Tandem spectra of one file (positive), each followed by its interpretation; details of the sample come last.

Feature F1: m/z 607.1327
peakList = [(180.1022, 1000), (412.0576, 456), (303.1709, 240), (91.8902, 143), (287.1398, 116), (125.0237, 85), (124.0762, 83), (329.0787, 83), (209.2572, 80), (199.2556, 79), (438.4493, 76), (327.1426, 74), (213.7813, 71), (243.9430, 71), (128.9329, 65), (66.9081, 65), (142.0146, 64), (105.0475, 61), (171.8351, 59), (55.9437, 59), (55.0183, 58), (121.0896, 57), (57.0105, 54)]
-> Small ions: 125.0237 C6H5O3+, 124.0762 C7H10NO+, 55.0183 C3H3O+. Retention time: 3.7 min.

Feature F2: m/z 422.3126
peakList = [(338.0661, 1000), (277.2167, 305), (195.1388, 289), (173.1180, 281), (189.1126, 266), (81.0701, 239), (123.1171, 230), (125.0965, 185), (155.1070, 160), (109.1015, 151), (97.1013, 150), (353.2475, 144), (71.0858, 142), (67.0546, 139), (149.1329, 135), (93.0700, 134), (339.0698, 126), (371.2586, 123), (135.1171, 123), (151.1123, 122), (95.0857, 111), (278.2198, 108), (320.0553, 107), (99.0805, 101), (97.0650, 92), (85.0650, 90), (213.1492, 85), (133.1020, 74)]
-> The ion is C21H44NO7+. Likely class: Fatty Acyls. This scan alone may not settle the call. (p = 0.93). Retention time: 3.7 min.
Assigned peaks: 67.0546 = C5H7+; 71.0858 = C5H11+; 81.0701 = C6H9+; 85.0650 = C5H9O+; 93.0700 = C7H9+; 95.0857 = C7H11+; 97.0650 = C6H9O+; 97.1013 = C7H13+; 99.0805 = C6H11O+; 109.1015 = C8H13+; 123.1171 = C9H15+; 125.0965 = C8H13O+; 133.1020 = C10H13+; 135.1171 = C10H15+; 149.1329 = C11H17+; 151.1123 = C10H15O+; 155.1070 = C9H15O2+; 173.1180 = C9H17O3+; 189.1126 = C9H17O4+; 195.1388 = C12H19O2+; 213.1492 = C12H21O3+; 277.2167 = C18H29O2+

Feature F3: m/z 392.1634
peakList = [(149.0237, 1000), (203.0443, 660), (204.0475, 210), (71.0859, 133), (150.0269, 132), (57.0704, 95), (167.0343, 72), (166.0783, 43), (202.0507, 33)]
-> Small ions: 71.0859 C5H11+, 57.0704 C4H9+. Retention time: 3.8 min.

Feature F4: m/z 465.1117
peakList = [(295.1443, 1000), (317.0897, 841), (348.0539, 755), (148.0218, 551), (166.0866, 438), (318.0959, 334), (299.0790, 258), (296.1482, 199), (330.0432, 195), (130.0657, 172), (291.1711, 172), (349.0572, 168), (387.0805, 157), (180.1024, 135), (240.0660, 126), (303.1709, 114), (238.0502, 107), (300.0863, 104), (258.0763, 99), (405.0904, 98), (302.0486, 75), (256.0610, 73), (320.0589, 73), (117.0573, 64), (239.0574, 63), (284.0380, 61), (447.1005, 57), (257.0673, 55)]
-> Tentative formulas, best first: C24H21N2O6S+, score 0.55; C16H25N4O8S2+, score 0.14. If right, neutral C24H20N2O6S, [M+H]+. If C24H21N2O6S+: main product ions: 447.1005 C24H19N2O5S+, 405.0904 C22H17N2O4S+, 387.0805 C22H15N2O3S+, 348.0539 C16H14NO6S+, 330.0432 C16H12NO5S+, 320.0589 C15H14NO5S+, 302.0486 C15H12NO4S+, 284.0380 C15H10NO3S+, 258.0763 C14H12NO4+, 256.0610 C14H10NO4+, 240.0660 C14H10NO3+, 238.0502 C14H8NO3+, 180.1024 C10H14NO2+, 166.0866 C9H12NO2+, 148.0218 C8H6NS+, 130.0657 C9H8N+. Retention time: 4.2 min.

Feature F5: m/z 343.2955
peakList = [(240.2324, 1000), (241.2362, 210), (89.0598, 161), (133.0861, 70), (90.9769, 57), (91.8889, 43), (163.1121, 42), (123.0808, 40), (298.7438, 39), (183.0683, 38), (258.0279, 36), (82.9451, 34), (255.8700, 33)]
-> The ion is C19H39N2O3+. This scan alone may not settle the call. (p = 0.97). Retention time: 4.2 min.
Assigned peaks: 123.0808 = C8H11O+; 163.1121 = C11H15O+; 240.2324 = C15H30NO+

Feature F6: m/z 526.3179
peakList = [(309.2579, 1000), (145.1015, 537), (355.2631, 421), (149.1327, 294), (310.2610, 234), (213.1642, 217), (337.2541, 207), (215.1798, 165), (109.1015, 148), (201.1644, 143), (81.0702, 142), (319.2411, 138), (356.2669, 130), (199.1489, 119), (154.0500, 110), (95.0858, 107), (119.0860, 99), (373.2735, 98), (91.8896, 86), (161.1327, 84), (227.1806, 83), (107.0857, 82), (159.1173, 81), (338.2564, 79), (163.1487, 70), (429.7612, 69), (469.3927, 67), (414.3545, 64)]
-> Best ion formula, uncertain: C31H44NO6+. This scan alone may not settle the call. (p = 0.71). Retention time: 4.4 min.
Assigned peaks: 81.0702 = C6H9+; 95.0858 = C7H11+; 107.0857 = C8H11+; 109.1015 = C8H13+; 119.0860 = C9H11+; 145.1015 = C11H13+; 149.1327 = C11H17+; 154.0500 = C7H8NO3+; 159.1173 = C12H15+; 161.1327 = C12H17+; 163.1487 = C12H19+; 199.1489 = C15H19+; 201.1644 = C15H21+; 213.1642 = C16H21+; 215.1798 = C16H23+; 227.1806 = C17H23+; 309.2579 = C23H33+; 337.2541 = C24H33O+; 355.2631 = C24H35O2+; 373.2735 = C24H37O3+
Ranked candidates for C31H45NO7 [M+H-H2O]+: CC(CCC(=O)Nc1ccc(O)c(C(=O)O)c1)C1CCC2C3C(O)CC4CC(O)CCC4(C)C3CC(O)C12C (in silico), p=0.13; none of these, p=0.87

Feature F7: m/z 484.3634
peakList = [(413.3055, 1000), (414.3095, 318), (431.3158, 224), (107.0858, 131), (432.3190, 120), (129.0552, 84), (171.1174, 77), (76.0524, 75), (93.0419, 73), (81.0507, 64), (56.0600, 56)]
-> [M+NH4]+ of C27H46O6; probably CC(CCCC(CO)C(=O)O)C1CCC2C3C(O)CC4CC(O)CCC4(C)C3CC(O)C12C or a near isomer. Likely class: Steroids and steroid derivatives. (p = 0.81). Retention time: 4.5 min.
Assigned peaks: 107.0858 = C8H11+; 129.0552 = C6H9O3+; 171.1174 = C13H15+; 413.3055 = C27H41O3+ (loss of H9NO3); 431.3158 = C27H43O4+ (loss of 2 H2O + NH3)
Ranked candidates for C27H46O6 [M+NH4]+: CC(CCC(O)C(C)C(=O)O)C1CCC2C3C(O)CC4CC(O)CCC4(C)C3CC(O)C12C, p=0.29; CC(CCCC(C)(O)C(=O)O)C1CCC2C3C(O)CC4CC(O)CCC4(C)C3CC(O)C12C, p=0.09; CC(CC(O)CC(C)C1CCC2C3C(O)CC4CC(O)CCC4(C)C3CC(O)C12C)C(=O)O, p=0.08; CC(CCCC(C)C1CCC2C3C(O)C(O)C4CC(O)CCC4(C)C3CC(O)C12C)C(=O)O, p=0.07; CC(CCCC(CO)C(=O)O)C1CCC2C3C(O)CC4CC(O)CCC4(C)C3CC(O)C12C, p=0.05; none of these, p=0.42

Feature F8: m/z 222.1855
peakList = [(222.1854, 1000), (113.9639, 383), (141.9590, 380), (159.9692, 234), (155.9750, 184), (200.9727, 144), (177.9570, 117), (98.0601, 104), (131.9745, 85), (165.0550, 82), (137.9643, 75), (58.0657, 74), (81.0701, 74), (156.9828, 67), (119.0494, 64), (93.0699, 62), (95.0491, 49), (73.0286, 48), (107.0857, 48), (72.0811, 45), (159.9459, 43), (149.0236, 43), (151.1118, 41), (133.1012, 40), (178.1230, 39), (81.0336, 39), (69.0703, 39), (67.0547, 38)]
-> Best ion formula, uncertain: C14H24NO+. Some main peaks are unassigned, so the spectrum may be mixed. Retention time: 5.0 min.

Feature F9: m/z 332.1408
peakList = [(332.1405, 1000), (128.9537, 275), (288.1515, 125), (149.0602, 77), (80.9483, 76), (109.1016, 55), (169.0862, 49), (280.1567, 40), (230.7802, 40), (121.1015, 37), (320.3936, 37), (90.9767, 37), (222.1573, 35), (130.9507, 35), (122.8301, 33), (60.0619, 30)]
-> Best ion formula, uncertain: C17H19FN3O3+. Retention time: 5.6 min.

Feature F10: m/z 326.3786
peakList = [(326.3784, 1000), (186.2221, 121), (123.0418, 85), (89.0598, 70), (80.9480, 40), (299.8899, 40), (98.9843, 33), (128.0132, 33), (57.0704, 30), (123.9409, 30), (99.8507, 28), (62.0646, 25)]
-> Tentatively Didecyl-dimethylammonium, CCCCCCCCCC[N+](C)(C)CCCCCCCCCC or a related isomer (C22H48N, [M]+). Retention time: 5.6 min.

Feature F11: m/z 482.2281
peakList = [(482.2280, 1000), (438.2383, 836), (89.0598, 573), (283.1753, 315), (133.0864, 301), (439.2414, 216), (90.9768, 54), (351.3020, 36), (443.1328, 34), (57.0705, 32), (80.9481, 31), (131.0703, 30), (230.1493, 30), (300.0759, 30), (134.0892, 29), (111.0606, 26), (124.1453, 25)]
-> Losses from the precursor: CO2 to 438.2383. Small ions: 133.0864 C6H13O3+, 89.0598 C4H9O2+. Retention time: 6.2 min.

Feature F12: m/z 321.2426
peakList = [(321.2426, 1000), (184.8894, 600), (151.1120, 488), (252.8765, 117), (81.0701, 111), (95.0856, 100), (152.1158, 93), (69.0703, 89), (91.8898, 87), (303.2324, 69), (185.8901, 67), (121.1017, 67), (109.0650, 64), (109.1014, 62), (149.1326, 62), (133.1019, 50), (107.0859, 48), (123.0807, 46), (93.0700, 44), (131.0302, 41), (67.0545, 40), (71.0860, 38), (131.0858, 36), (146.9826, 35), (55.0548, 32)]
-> The ion is C20H33O3+. (p = 1.00). Retention time: 6.3 min.
Assigned peaks: 55.0548 = C4H7+; 67.0545 = C5H7+; 69.0703 = C5H9+; 71.0860 = C5H11+; 81.0701 = C6H9+; 93.0700 = C7H9+; 95.0856 = C7H11+; 107.0859 = C8H11+; 109.0650 = C7H9O+; 109.1014 = C8H13+; 121.1017 = C9H13+; 123.0807 = C8H11O+; 131.0858 = C10H11+; 133.1019 = C10H13+; 149.1326 = C11H17+; 151.1120 = C10H15O+; 303.2324 = C20H31O2+ (loss of H2O); 321.2426 = C20H33O3+ precursor
Ranked candidates for C20H32O3 [M+H]+: 11-(3,4-dimethyl-5-propylfuran-2-yl)undec-10-enoic acid, CCCc1oc(C=CCCCCCCCCC(=O)O)c(C)c1C, p=0.30; none of these, p=0.70

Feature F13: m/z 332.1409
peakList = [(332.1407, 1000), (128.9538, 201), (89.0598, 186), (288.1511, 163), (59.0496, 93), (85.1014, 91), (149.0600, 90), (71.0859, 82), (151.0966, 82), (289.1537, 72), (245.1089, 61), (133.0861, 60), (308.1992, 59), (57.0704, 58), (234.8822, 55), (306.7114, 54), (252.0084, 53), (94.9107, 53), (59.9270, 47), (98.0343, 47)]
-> C17H19FN3O3+; most likely C17H18FN3O3 as [M+H]+. No structure assigned. (p = 0.94). Retention time: 6.4 min.
Assigned peaks: 57.0704 = C4H9+; 59.0496 = C3H7O+; 71.0859 = C5H11+; 85.1014 = C6H13+; 98.0343 = C3H4N3O+; 149.0600 = C9H9O2+; 245.1089 = C14H14FN2O+ (loss of C3H5NO2); 288.1511 = C16H19FN3O+ (loss of CO2); 332.1407 = C17H19FN3O3+ precursor

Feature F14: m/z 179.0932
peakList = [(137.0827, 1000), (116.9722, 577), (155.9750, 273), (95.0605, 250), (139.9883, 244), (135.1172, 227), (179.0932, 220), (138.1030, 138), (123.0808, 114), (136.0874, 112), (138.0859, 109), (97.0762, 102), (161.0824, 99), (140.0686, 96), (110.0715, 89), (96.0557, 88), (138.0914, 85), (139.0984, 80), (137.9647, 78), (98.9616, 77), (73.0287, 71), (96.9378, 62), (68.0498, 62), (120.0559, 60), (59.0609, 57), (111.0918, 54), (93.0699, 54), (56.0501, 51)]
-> The ion is C8H11N4O+. This scan alone may not settle the call. Retention time: 8.3 min.

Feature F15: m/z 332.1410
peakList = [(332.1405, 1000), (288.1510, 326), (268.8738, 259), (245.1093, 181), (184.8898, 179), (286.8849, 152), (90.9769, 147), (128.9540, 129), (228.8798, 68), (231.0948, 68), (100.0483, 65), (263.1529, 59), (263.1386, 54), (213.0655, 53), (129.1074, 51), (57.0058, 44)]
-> C17H19FN3O3+; most likely C17H18FN3O3 as [M+H]+. No structure assigned. Retention time: 8.3 min.

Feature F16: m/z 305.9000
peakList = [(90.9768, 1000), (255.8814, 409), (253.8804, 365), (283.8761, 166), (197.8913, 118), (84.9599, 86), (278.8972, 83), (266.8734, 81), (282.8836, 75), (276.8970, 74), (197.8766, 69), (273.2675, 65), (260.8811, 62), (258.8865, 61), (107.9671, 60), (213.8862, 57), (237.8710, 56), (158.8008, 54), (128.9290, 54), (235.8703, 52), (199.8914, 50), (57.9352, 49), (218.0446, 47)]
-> Likely inorganic or metal-containing ion. (p = 0.80). Retention time: 8.4 min.

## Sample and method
Organism: Homo sapiens
Instrument: Q Exactive
Preparation in this study: Fecal samples analysed by untargeted LC-MS on a Q Exactive.
Sample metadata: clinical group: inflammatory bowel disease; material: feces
Project: IBD Stool Samples Metabolomics
